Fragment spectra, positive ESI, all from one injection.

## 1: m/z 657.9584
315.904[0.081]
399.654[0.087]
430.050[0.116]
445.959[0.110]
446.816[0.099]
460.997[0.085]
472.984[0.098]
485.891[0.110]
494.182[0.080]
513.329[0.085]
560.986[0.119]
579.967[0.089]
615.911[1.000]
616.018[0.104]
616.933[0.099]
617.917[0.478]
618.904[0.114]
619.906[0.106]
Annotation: Reads as inorganic or metal-containing ion. tR 1.4 min.

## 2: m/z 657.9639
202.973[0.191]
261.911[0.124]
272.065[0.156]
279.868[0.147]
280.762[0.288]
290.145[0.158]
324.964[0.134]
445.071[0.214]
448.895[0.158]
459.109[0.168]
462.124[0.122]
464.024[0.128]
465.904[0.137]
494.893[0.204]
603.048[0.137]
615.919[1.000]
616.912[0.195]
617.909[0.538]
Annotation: Reads as inorganic or metal-containing ion. tR 1.9 min.

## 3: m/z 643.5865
256.966[0.074]
309.280[0.092] C20H37O2+
311.791[0.075]
313.207[0.089]
331.048[0.071]
359.795[0.094]
361.257[0.091] C19H37O6+
368.789[0.071]
374.291[0.097]
389.285[0.100]
391.303[1.000] C21H43O6+
392.309[0.336]
393.304[0.141]
407.301[0.107]
408.324[0.082]
423.250[0.071]
621.610[0.071]
643.583[0.082] C39H79O6+ precursor
Annotation: Best ion formula, uncertain: C39H79O6+. tR 7.7 min.

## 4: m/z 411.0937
208.032[0.247]
209.024[0.419]
210.034[0.190]
211.010[0.278]
213.165[0.188]
224.064[0.434]
226.044[0.346]
227.037[1.000]
228.022[0.219]
228.044[0.327]
229.023[0.284]
255.132[0.235]
284.052[0.299]
287.013[0.207]
301.065[0.702] C15H12F2NaO3+ (C5H3FN2 lost)
302.064[0.317]
302.142[0.213]
411.092[0.536] C20H15F3N2NaO3+ precursor
Annotation: Best ion formula, uncertain: C20H15F3N2NaO3+. This ion alone may not settle the call. tR 7.1 min.

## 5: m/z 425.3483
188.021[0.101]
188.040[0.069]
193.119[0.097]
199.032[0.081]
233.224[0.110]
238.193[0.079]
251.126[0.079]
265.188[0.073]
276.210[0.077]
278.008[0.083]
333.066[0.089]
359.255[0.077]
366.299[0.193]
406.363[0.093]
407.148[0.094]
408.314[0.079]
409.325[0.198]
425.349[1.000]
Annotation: Ion formula C23H45N4O3+; adduct and structure open. This scan alone may not settle the call. tR 6.3 min.

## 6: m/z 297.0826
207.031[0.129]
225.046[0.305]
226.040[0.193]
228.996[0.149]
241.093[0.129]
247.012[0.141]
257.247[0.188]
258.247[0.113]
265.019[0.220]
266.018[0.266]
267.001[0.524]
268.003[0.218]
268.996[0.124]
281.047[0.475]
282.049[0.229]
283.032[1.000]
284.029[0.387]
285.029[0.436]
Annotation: Reads as siloxane background ion. This scan alone may not settle the call. tR 6.2 min.

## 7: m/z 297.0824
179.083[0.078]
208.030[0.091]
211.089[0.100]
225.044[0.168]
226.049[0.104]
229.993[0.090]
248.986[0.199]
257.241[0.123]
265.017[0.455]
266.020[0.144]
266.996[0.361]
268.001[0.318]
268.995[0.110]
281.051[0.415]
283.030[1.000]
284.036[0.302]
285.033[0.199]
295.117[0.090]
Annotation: Reads as siloxane background ion. This scan alone may not settle the call. tR 7.1 min.

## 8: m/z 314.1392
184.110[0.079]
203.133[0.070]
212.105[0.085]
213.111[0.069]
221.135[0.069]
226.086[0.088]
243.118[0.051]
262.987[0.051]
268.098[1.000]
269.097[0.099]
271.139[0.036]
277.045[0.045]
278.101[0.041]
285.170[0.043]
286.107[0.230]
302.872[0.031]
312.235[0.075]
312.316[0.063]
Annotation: Best ion formula, uncertain: C18H20NO4+. This scan alone may not settle the call. tR 5.7 min.

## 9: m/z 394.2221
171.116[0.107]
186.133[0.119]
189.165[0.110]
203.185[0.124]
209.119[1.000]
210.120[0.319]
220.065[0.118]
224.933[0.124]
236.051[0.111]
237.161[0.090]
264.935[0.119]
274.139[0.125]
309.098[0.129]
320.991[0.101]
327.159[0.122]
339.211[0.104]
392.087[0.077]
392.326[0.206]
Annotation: Best ion formula, uncertain: C21H32NO6+. Some main peaks are unassigned, so the spectrum may be mixed. tR 4.3 min.

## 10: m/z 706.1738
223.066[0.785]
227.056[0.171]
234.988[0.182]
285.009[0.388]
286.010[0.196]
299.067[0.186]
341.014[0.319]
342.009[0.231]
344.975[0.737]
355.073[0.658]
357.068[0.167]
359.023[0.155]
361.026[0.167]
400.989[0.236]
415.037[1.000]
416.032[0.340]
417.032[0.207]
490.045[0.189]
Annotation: Reads as siloxane background ion. This scan alone may not settle the call. tR 8.1 min.

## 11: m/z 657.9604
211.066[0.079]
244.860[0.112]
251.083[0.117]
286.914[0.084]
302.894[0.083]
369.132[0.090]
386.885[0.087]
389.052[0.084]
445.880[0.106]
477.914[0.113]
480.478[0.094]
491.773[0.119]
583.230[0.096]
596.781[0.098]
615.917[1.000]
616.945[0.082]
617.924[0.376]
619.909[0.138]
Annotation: Reads as inorganic or metal-containing ion. tR 1.3 min.

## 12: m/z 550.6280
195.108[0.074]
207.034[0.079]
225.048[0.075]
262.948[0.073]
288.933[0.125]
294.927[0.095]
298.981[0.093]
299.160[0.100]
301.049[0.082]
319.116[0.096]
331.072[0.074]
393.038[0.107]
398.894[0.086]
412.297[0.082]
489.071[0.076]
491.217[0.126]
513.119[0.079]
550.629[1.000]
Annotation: Best ion formula, uncertain: C38H80N+. tR 6.1 min.

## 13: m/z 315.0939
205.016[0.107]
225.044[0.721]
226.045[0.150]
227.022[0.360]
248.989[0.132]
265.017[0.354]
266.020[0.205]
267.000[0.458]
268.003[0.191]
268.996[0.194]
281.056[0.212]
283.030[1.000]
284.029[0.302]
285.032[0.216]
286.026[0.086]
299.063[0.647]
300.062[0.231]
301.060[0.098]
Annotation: Reads as siloxane background ion. tR 8.1 min.

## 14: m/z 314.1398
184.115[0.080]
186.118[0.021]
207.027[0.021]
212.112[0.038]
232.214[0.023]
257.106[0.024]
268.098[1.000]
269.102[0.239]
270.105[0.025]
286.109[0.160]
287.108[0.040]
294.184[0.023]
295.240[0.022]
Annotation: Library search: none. No confident formula. Mass differences fit C2H4 to 286.109, C2H6O to 268.098. tR 5.6 min.

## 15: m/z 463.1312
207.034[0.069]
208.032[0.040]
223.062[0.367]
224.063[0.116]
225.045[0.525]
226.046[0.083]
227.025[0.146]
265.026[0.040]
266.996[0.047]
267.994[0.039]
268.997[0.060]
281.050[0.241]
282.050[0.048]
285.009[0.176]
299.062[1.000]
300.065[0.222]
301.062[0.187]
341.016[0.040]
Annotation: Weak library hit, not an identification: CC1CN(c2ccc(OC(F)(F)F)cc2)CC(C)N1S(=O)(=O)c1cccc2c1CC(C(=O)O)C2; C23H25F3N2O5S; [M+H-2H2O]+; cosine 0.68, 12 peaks. No confident formula. tR 7.8 min.

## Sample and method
MS platform: maXis
Study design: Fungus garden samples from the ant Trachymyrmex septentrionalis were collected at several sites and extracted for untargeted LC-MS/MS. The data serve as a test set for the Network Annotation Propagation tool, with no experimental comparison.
Run type: blank
Method: C18 reversed phase, ESI, maXis Q-TOF
Title: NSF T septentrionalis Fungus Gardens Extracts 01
